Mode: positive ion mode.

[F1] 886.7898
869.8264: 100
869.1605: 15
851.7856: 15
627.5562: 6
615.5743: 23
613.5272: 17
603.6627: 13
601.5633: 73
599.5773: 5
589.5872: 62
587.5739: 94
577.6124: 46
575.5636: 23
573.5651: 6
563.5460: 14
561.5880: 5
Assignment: Main product ions: 615.5743 C41H75O3+, 599.5773 C41H75O2+. Best ion formula, uncertain: C56H104NO6+. RT 27.7 min.

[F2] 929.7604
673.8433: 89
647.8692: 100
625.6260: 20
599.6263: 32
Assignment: Ion formula C59H102NaO6+; adduct and structure open. This scan alone may not settle the call. Much of the strong signal is not assigned to this ion. RT 27.7 min.

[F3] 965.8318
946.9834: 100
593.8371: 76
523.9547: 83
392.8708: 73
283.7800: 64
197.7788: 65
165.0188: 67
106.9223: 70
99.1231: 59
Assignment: Best ion formula, uncertain: C61H109N2O6+. This ion alone may not settle the call. RT 27.7 min.

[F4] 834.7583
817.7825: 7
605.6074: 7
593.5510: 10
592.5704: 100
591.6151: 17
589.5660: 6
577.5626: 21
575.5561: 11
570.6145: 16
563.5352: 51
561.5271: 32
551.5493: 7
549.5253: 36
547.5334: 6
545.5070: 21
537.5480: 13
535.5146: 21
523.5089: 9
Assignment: Main product ions: 592.5704 C38H74NO3+, 561.5271 C37H69O3+, 549.5253 C36H69O3+. Best ion formula, uncertain: C52H100NO6+. RT 27.7 min.

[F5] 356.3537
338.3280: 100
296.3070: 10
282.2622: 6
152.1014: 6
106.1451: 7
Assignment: Ion formula C22H46NO2+; adduct and structure open. Much of the strong signal is not assigned to this ion. RT 27.7 min.

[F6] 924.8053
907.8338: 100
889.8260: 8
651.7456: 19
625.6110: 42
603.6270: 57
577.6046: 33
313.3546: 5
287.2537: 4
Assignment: Best ion formula, uncertain: C59H106NO6+. RT 27.7 min.

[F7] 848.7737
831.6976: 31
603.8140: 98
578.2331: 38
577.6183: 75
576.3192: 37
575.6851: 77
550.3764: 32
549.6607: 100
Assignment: Best ion formula, uncertain: C53H102NO6+. Much of the strong signal is not assigned to this ion. RT 27.7 min.

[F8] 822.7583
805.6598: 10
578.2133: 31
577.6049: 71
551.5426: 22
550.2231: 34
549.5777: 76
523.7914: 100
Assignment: Ion formula C51H100NO6+; adduct and structure open. This scan alone may not settle the call. Much of the strong signal is not assigned to this ion. RT 27.8 min.

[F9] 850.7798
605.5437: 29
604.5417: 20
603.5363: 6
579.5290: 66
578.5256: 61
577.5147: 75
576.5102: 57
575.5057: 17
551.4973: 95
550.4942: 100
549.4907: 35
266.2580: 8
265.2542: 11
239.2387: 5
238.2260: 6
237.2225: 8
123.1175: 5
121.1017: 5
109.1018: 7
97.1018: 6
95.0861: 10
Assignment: Ion formula C53H102NO6+; adduct and structure open. The selected precursor is its M+2 isotope peak. RT 27.8 min.

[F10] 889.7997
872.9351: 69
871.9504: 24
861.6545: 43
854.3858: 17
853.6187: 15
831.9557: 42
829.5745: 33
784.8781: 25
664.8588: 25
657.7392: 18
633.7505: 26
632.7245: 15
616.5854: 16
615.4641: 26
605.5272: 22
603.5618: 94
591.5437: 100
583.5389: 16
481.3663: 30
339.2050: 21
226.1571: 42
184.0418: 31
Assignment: Ion formula C55H105N2O6+; adduct and structure open. This ion alone may not settle the call. RT 27.8 min.

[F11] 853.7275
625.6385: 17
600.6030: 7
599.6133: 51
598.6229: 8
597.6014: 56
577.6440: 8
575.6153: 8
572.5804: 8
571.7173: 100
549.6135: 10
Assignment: Ion formula C53H98NaO6+; adduct and structure open. This scan alone may not settle the call. RT 27.8 min.

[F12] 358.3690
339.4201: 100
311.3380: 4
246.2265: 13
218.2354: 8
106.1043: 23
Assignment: Best ion formula, uncertain: C22H48NO2+. RT 27.8 min.

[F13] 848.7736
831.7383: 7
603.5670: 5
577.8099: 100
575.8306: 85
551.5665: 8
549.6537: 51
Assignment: Ion formula C53H102NO6+; adduct and structure open. This scan alone may not settle the call. Much of the strong signal is not assigned to this ion. RT 27.9 min.

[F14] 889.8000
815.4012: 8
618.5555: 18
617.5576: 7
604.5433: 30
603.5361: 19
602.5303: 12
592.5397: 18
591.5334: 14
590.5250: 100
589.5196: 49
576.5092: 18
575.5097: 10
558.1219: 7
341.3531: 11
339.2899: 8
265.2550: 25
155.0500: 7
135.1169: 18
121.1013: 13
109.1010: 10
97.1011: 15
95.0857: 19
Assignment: Best ion formula, uncertain: C55H105N2O6+. This ion alone may not settle the call. Estimated probability 0.75. RT 27.9 min.

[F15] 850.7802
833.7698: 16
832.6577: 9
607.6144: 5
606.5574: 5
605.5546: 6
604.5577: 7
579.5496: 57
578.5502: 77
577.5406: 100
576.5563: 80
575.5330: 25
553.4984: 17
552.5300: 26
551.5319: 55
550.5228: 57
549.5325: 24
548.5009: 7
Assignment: Best ion formula, uncertain: C53H102NO6+. The selected precursor is its M+2 isotope peak. RT 27.9 min.

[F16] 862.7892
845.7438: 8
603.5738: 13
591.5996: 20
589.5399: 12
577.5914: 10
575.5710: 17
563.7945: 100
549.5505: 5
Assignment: Ion formula C54H104NO6+; adduct and structure open. This scan alone may not settle the call. Much of the strong signal is not assigned to this ion. RT 28.0 min.

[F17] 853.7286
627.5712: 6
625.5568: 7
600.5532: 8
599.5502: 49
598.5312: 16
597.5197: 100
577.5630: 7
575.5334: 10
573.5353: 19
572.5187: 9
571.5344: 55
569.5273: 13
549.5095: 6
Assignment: Ion formula C53H98NaO6+; adduct and structure open. This scan alone may not settle the call. RT 28.0 min.

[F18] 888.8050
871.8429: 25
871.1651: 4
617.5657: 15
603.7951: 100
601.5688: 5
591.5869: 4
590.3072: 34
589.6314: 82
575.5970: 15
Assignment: Best ion formula, uncertain: C56H106NO6+. RT 28.0 min.

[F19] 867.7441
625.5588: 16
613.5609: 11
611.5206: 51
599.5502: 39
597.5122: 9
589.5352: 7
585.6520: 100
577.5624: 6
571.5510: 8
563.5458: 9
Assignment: Ion formula C54H100NaO6+; adduct and structure open. This scan alone may not settle the call. RT 28.0 min.

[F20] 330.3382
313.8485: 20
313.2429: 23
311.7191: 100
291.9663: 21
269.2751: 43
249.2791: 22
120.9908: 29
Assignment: Best ion formula, uncertain: C20H44NO2+. Much of the strong signal is not assigned to this ion. RT 28.0 min.

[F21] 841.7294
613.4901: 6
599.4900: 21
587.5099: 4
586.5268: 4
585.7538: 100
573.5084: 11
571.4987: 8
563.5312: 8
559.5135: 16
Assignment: Ion formula C52H98NaO6+; adduct and structure open. This scan alone may not settle the call. Much of the strong signal is not assigned to this ion. RT 28.0 min.

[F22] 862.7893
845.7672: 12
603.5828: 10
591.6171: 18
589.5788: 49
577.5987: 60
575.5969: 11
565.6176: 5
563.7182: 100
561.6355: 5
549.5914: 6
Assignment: Best ion formula, uncertain: C54H104NO6+. RT 28.1 min.

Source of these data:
Species: Homo sapiens
Acquired on: LTQ Orbitrap Velos
Sample metadata: strain: HEK293T; treatment: viral protein NSP13 plasmid; material: cells; time: 48 h
Title: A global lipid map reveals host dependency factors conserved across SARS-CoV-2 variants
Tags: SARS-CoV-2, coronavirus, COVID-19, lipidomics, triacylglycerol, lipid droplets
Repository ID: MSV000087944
